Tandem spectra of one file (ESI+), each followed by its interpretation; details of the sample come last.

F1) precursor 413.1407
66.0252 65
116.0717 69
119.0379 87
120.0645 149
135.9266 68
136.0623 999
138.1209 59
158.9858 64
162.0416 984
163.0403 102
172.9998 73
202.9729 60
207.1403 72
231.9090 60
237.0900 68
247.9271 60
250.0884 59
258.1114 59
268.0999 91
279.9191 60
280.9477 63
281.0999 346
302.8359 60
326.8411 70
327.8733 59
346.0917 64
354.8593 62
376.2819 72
Tentatively N6-Threonylcarbamoyladenosine, CC(O)C(NC(=O)Nc1ncnc2c1ncn2C1OC(CO)C(O)C1O)C(=O)O (C15H20N6O8, [M+H]+). Class: Purine nucleosides. Estimated probability 0.51. tR 2.2 min.
Chance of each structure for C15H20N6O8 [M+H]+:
  N6-Threonylcarbamoyladenosine, CC(O)C(NC(=O)Nc1ncnc2c1ncn2C1OC(CO)C(O)C1O)C(=O)O 0.51
  CC(O)C(NC(=O)Nc1ncnc2c1ncn2C1(CO)OCC(O)C1O)C(=O)O 0.07
  CC(O)C(NC(=O)Nc1ncnc2c1ncn2C1(O)COC(CO)C1O)C(=O)O 0.05
  other 0.37
Fragment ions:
  m/z 116.0717 C5H10NO2+
  m/z 163.0403 C9H7O3+
  m/z 281.0999 C10H13N6O4+

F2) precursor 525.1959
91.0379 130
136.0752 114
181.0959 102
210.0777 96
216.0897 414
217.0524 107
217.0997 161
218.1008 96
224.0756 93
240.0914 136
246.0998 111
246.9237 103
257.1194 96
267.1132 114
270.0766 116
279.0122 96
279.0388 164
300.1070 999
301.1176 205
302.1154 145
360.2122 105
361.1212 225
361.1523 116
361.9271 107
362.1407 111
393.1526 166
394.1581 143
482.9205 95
Tentatively COC(=O)NC(C(=O)OC)C(O)Cc1c(C)nc2n(C)c3c(ncn3C3OC(CO)C(O)C3O)c(=O)n12 (C21H28N6O10, [M+H]+). This scan alone may not settle the call. Estimated probability 0.52. tR 2.8 min.
Chance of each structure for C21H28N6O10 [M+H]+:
  COC(=O)NC(C(=O)OC)C(O)Cc1c(C)nc2n(C)c3c(ncn3C3OC(CO)C(O)C3O)c(=O)n12 0.52
  other 0.48
Fragment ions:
  m/z 136.0752 C8H10NO+
  m/z 267.1132 C16H15N2O2+
  m/z 361.1212 C14H21N2O9+
  m/z 393.1526 C16H21N6O6+

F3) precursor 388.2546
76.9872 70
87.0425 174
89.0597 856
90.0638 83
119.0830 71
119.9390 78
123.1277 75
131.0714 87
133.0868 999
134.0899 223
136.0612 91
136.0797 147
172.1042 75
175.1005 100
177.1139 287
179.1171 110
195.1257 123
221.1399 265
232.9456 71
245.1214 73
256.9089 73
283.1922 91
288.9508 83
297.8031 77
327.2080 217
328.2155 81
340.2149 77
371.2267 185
[M+NH4]+ of C16H34O9, probably Octaethylene glycol, OCCOCCOCCOCCOCCOCCOCCOCCO. Estimated probability 0.85. tR 2.8 min.
Chance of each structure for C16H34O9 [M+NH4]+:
  Octaethylene glycol, OCCOCCOCCOCCOCCOCCOCCOCCO 0.85
  other 0.15
Fragment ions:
  m/z 76.9872 CHO4+
  m/z 89.0597 C4H9O2+ (*CCOCCO)
  m/z 131.0714 C6H11O3+
  m/z 133.0868 C6H13O3+ (*CCOCCOCCO)
  m/z 177.1139 C8H17O4+ (*CCOCCOCCOCCO)
  m/z 371.2267 C16H35O9+ (loss of NH3)

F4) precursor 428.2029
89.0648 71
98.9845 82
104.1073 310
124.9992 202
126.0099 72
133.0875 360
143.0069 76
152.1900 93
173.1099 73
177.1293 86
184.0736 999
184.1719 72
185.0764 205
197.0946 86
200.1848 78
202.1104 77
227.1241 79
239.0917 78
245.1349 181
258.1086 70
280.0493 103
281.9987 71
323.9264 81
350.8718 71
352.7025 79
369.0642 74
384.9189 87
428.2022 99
Tentatively the lipid LPC 9:1;O2 (C17H34NO9P, [M+H]+). This scan alone may not settle the call. Estimated probability 0.53. tR 3.0 min.
Fragment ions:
  m/z 98.9845 H4O4P+
  m/z 104.1073 C5H14NO+
  m/z 124.9992 C2H6O4P+
  m/z 133.0875 C6H13O3+
  m/z 177.1293 C12H17O+
  m/z 184.0736 C5H15NO4P+
  m/z 184.1719 C11H22NO+
  m/z 258.1086 C8H21NO6P+
  m/z 428.2022 C17H35NO9P+ precursor

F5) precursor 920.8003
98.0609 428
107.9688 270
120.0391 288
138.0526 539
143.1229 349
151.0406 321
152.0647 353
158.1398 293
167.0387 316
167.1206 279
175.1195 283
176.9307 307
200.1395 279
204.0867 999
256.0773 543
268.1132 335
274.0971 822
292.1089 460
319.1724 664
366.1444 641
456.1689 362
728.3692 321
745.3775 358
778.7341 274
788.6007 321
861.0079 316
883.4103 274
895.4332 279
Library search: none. Formula: undetermined. tR 3.2 min.

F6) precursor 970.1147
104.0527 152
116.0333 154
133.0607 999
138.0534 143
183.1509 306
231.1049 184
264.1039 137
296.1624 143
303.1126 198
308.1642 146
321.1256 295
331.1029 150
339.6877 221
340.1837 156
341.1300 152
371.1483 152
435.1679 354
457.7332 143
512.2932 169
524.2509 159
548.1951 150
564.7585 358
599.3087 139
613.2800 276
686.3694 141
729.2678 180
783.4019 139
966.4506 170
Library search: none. Formula: undetermined. Low-mass fragments fit 116.0333 C4H6NO3+. tR 3.3 min.

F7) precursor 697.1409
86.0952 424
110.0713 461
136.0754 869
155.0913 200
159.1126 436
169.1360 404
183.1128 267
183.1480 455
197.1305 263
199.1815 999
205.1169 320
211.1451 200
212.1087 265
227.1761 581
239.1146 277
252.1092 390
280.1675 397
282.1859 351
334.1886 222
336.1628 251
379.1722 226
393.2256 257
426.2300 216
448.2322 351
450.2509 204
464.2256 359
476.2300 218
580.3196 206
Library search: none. Formula: undetermined. Low-mass fragments fit 86.0952 C5H12N+. Commonly read as 86.0952 (leucine or isoleucine immonium), though other structures fit. tR 4.0 min.

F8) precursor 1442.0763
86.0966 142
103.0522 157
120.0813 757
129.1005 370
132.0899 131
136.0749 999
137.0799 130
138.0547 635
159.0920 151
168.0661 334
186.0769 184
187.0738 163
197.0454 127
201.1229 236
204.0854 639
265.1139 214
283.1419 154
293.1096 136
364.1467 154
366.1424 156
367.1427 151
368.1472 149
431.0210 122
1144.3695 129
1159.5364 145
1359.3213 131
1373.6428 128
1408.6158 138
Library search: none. Formula: undetermined. Low-mass fragments fit 120.0813 C8H10N+, 86.0966 C5H12N+. Commonly read as 120.0813 (phenylalanine immonium), though other structures fit. tR 4.5 min.

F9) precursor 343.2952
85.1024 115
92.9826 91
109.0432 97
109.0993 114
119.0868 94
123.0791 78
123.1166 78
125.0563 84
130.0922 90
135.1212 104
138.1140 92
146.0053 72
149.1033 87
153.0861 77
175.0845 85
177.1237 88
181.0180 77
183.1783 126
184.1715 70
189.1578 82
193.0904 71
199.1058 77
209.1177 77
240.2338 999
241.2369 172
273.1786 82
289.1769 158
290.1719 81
Best ion formula, uncertain: C19H39N2O3+. Estimated probability 0.88. tR 5.2 min.
Fragment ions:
  m/z 85.1024 C6H13+
  m/z 119.0868 C9H11+
  m/z 123.0791 C8H11O+
  m/z 123.1166 C9H15+
  m/z 177.1237 C7H17N2O3+
  m/z 184.1715 C11H22NO+
  m/z 240.2338 C15H30NO+

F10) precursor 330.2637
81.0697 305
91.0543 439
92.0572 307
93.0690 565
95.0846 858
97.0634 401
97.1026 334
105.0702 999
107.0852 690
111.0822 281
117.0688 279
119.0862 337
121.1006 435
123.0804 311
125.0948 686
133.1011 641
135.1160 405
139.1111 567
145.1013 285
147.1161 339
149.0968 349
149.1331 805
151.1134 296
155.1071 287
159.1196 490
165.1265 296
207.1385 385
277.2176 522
Best ion formula, uncertain: C18H36NO4+. Estimated probability 0.66. tR 5.9 min.
Fragment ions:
  m/z 81.0697 C6H9+
  m/z 91.0543 C7H7+
  m/z 93.0690 C7H9+
  m/z 95.0846 C7H11+
  m/z 97.0634 C6H9O+
  m/z 97.1026 C7H13+
  m/z 105.0702 C8H9+
  m/z 107.0852 C8H11+
  m/z 111.0822 C7H11O+
  m/z 117.0688 C9H9+
  m/z 119.0862 C9H11+
  m/z 121.1006 C9H13+
  m/z 123.0804 C8H11O+
  m/z 125.0948 C8H13O+
  m/z 133.1011 C10H13+
  m/z 135.1160 C10H15+
  m/z 139.1111 C9H15O+
  m/z 145.1013 C11H13+
  m/z 147.1161 C11H15+
  m/z 149.0968 C10H13O+
  m/z 149.1331 C11H17+
  m/z 151.1134 C10H15O+
  m/z 155.1071 C9H15O2+
  m/z 165.1265 C11H17O+
  m/z 277.2176 C18H29O2+ (loss of 2 H2O + NH3)

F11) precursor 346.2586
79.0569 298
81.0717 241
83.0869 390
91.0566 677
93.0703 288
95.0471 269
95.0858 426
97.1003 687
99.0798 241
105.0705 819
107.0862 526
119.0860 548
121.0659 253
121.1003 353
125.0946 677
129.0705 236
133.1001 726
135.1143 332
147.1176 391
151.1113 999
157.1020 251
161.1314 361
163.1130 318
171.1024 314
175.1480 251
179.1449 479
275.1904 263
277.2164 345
Best ion formula, uncertain: C18H36NO5+. This scan alone may not settle the call. Estimated probability 0.75. tR 6.1 min.
Fragment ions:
  m/z 81.0717 C6H9+
  m/z 83.0869 C6H11+
  m/z 93.0703 C7H9+
  m/z 95.0858 C7H11+
  m/z 97.1003 C7H13+
  m/z 99.0798 C6H11O+
  m/z 105.0705 C8H9+
  m/z 107.0862 C8H11+
  m/z 119.0860 C9H11+
  m/z 121.0659 C8H9O+
  m/z 121.1003 C9H13+
  m/z 129.0705 C10H9+
  m/z 133.1001 C10H13+
  m/z 147.1176 C11H15+
  m/z 151.1113 C10H15O+
  m/z 157.1020 C12H13+
  m/z 161.1314 C12H17+
  m/z 163.1130 C11H15O+
  m/z 171.1024 C9H15O3+
  m/z 175.1480 C13H19+
  m/z 179.1449 C12H19O+

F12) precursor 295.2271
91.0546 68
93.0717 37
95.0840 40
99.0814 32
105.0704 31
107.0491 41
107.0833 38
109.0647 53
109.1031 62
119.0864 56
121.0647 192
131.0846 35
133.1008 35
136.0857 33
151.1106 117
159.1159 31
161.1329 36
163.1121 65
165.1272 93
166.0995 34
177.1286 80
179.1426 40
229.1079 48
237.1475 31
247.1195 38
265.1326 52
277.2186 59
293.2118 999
Composition C18H31O3+; not identified further. tR 6.1 min.

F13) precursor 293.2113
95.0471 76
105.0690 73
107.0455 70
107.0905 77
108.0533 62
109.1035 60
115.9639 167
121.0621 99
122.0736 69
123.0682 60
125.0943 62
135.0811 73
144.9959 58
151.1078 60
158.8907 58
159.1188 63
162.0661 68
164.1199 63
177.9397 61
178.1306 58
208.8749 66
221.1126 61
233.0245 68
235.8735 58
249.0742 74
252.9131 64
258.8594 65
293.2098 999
Best ion formula, uncertain: C18H29O3+. This scan alone may not settle the call. tR 7.0 min.

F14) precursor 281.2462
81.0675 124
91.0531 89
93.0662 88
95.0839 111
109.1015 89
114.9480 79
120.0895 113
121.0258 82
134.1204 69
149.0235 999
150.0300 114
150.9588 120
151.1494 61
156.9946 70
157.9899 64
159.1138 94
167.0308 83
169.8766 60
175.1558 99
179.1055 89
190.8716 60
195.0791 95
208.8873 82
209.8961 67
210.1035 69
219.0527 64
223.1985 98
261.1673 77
Best ion formula, uncertain: C18H33O2+. This scan alone may not settle the call. Some main peaks are unassigned, so the spectrum may be mixed. tR 7.4 min.

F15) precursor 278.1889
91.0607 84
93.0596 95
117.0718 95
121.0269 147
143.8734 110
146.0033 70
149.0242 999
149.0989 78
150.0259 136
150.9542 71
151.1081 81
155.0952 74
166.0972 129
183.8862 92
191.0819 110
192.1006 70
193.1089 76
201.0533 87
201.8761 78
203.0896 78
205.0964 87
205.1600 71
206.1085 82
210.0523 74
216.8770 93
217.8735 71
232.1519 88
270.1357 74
Best ion formula, uncertain: C20H24N+. This scan alone may not settle the call. Some main peaks are unassigned, so the spectrum may be mixed. tR 7.5 min.

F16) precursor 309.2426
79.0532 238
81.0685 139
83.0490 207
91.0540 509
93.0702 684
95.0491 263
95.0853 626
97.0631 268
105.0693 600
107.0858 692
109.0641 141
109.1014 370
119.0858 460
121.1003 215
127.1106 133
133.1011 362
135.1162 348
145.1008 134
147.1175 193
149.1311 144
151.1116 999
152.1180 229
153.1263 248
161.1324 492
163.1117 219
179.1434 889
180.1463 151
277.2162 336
Tentatively the lipid FA 18:3;O methyl ester (C19H32O3, [M+H]+). Estimated probability 0.68. tR 7.7 min.
Fragment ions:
  m/z 79.0532 C6H7+
  m/z 81.0685 C6H9+
  m/z 83.0490 C5H7O+
  m/z 91.0540 C7H7+
  m/z 93.0702 C7H9+
  m/z 95.0491 C6H7O+
  m/z 95.0853 C7H11+
  m/z 105.0693 C8H9+
  m/z 107.0858 C8H11+
  m/z 109.0641 C7H9O+
  m/z 109.1014 C8H13+
  m/z 119.0858 C9H11+
  m/z 121.1003 C9H13+
  m/z 127.1106 C8H15O+
  m/z 133.1011 C10H13+
  m/z 135.1162 C10H15+
  m/z 145.1008 C11H13+
  m/z 147.1175 C11H15+
  m/z 151.1116 C10H15O+
  m/z 153.1263 C10H17O+
  m/z 161.1324 C12H17+
  m/z 163.1117 C11H15O+
  m/z 179.1434 C12H19O+
  m/z 277.2162 C18H29O2+ (loss of CH4O)

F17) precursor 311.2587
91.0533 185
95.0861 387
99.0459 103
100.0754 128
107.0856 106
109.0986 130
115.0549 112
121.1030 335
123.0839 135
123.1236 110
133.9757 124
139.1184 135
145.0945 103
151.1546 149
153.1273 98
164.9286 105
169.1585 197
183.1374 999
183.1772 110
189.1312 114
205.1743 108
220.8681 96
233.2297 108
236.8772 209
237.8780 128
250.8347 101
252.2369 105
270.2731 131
Best ion formula, uncertain: C19H35O3+. Estimated probability 0.84. tR 8.0 min.
Chance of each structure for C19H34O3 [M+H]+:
  S-Methoprene, COC(C)(C)CCCC(C)CC=CC(C)=CC(=O)OC(C)C 0.26
  C=CC(C)CCC1CCCC2(CCC(C)C(CCCO)O2)O1 0.04
  other 0.70
Fragment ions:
  m/z 91.0533 C7H7+
  m/z 95.0861 C7H11+
  m/z 99.0459 C5H7O2+
  m/z 107.0856 C8H11+
  m/z 115.0549 C9H7+
  m/z 121.1030 C9H13+
  m/z 153.1273 C10H17O+
  m/z 169.1585 C11H21O+
  m/z 183.1374 C11H19O2+

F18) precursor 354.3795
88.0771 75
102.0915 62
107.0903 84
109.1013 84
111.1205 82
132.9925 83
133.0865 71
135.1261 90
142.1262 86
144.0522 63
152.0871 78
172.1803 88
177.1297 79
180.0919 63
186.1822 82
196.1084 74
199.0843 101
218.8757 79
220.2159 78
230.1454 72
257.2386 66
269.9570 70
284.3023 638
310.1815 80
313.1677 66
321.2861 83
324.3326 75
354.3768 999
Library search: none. Formula: undetermined. Low-mass fragments fit 88.0771 C4H10NO+. tR 9.5 min.

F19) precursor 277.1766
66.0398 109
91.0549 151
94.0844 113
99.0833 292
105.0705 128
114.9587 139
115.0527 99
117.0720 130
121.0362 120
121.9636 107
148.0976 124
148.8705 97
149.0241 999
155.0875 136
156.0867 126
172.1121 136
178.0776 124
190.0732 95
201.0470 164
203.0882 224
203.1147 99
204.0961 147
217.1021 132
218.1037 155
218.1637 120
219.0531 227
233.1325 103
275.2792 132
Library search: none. Formula: undetermined. Neutral losses: C3H9N to 218.1037. Low-mass fragments fit 105.0705 C8H9+, 91.0549 C7H7+. Commonly read as 91.0549 (benzyl or tropylium), though other structures fit. tR 9.8 min.

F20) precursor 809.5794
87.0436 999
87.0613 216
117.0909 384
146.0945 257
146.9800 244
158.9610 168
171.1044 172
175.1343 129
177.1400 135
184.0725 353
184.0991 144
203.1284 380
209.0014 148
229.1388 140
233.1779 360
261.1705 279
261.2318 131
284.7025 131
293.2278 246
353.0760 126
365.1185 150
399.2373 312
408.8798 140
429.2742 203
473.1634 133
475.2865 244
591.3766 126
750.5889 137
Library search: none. Formula: undetermined. Low-mass fragments fit 87.0436 C4H7O2+. tR 9.9 min.

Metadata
Organism or sample type: Homo sapiens
Mass spectrometer: maXis
Run details: material: breast milk; method: RPLC positive mode, maXis impact HD
Study: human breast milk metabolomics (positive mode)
Tags: breast milk, prenatal, drugs
